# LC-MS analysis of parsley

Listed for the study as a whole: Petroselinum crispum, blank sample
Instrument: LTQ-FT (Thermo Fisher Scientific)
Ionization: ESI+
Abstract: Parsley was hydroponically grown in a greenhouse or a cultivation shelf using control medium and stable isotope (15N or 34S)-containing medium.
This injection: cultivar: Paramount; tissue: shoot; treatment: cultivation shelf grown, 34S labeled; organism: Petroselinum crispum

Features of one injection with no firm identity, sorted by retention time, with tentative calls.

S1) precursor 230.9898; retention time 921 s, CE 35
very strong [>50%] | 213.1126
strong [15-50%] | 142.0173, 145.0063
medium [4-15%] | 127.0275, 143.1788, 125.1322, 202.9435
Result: Unassigned.

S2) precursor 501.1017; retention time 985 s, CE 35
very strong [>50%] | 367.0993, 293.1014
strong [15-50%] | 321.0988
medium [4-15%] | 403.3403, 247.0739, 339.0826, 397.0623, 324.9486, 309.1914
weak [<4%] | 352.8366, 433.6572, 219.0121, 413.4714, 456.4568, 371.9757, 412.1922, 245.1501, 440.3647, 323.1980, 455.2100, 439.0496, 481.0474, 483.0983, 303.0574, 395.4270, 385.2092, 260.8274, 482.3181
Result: Ranked ion formulas (unconfirmed): C18H22N4O11P+, score 0.47.

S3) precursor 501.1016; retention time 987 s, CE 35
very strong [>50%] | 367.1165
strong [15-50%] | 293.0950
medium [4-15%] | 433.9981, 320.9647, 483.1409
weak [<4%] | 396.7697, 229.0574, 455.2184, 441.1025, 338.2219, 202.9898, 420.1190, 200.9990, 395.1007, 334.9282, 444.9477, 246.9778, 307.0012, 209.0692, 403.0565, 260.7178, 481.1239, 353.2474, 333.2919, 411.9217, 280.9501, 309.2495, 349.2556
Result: Ranked ion formulas (unconfirmed): C18H22N4O11P+, score 0.35.

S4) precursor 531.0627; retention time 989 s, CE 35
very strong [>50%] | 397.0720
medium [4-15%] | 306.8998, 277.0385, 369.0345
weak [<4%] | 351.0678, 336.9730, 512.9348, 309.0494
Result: Unassigned.

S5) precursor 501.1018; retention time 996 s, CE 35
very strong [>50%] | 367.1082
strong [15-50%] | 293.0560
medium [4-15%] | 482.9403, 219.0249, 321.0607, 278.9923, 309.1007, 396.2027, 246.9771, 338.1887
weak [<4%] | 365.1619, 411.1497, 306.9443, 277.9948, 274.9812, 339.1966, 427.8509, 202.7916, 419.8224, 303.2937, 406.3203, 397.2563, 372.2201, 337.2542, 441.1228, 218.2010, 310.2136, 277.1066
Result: Ranked ion formulas (unconfirmed): C18H22N4O11P+, score 0.82. The first would be C18H21N4O11P as [M+H]+. Assuming C18H22N4O11P+: assigned ions: 309.1007 C14H18N2O4P+, 293.0560 C16H9N2O4+, 219.0249 C6H7N2O7+.

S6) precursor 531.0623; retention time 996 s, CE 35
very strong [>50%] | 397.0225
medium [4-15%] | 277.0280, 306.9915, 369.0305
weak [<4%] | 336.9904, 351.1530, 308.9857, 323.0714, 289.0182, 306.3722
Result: Reads as inorganic or metal-containing ion. This scan alone may not settle the call.

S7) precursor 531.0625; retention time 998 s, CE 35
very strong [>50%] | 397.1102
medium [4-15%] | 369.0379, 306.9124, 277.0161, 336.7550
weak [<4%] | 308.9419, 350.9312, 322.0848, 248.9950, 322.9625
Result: Reads as inorganic or metal-containing ion. This scan alone may not settle the call.

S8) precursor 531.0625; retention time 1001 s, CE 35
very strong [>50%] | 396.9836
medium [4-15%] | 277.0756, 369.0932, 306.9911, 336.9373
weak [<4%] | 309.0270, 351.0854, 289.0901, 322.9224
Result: Reads as inorganic or metal-containing ion. This scan alone may not settle the call.

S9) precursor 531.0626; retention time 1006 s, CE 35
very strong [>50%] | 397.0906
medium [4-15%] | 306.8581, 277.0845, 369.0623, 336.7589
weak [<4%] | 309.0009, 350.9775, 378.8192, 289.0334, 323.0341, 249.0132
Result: Reads as inorganic or metal-containing ion. This scan alone may not settle the call.

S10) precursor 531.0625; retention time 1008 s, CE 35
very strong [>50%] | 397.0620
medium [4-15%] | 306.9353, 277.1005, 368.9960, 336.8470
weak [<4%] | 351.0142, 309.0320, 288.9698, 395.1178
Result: Reads as inorganic or metal-containing ion. This scan alone may not settle the call.

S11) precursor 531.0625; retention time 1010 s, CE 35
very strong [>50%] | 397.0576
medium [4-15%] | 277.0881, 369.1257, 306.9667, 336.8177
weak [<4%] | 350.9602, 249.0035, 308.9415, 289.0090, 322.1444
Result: Reads as inorganic or metal-containing ion. This scan alone may not settle the call.

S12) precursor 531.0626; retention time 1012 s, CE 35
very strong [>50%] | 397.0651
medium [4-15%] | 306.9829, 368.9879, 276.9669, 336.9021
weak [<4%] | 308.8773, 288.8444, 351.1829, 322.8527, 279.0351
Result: Reads as inorganic or metal-containing ion. This scan alone may not settle the call.

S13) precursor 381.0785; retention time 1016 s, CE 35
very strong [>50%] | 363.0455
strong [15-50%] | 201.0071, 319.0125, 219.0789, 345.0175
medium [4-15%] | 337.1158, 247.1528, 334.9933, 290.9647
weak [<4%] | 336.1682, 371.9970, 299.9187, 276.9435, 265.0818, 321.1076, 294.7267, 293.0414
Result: Ranked ion formulas (unconfirmed): C13H21N2O7S2+, score 0.27.

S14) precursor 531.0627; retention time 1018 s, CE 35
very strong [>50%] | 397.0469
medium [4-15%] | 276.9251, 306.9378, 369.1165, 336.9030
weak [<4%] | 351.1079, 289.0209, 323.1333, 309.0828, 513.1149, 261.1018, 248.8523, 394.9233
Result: Reads as inorganic or metal-containing ion. This scan alone may not settle the call.

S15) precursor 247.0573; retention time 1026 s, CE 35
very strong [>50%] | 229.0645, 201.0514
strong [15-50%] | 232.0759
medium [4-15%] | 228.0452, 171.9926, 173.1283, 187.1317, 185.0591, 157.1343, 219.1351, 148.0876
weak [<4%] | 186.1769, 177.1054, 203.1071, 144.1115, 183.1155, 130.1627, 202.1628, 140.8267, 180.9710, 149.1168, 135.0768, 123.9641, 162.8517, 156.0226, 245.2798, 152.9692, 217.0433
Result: Losses from the precursor: CH2O2 to 201.0514.

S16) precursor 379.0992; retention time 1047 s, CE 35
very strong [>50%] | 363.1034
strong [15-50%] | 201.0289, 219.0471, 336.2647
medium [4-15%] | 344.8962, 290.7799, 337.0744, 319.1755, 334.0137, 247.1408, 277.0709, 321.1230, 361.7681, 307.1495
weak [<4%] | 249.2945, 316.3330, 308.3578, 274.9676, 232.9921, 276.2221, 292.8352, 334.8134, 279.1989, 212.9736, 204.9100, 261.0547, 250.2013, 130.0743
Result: Ranked ion formulas (unconfirmed): C14H23N2O6S2+, score 0.13.

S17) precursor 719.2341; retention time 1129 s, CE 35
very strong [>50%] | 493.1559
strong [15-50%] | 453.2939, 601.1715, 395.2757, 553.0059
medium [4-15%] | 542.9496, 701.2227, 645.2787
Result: Losses from the precursor: H2O to 701.2227. Ranked ion formulas (unconfirmed): C26H43N2O21+, score 0.86. Assuming C26H43N2O21+: peaks explained: 701.2227 C26H41N2O20+, 601.1715 C21H33N2O18+, 493.1559 C20H29O14+, 395.2757 C18H39N2O7+.

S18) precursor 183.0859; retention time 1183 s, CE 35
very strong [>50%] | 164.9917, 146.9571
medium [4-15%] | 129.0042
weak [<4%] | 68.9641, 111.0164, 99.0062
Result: Reads as inorganic or metal-containing ion. This scan alone may not settle the call. The spectrum may be mixed.

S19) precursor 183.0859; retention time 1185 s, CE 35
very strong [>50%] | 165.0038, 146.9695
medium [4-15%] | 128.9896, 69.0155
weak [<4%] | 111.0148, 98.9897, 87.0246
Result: Reads as inorganic or metal-containing ion. This scan alone may not settle the call.
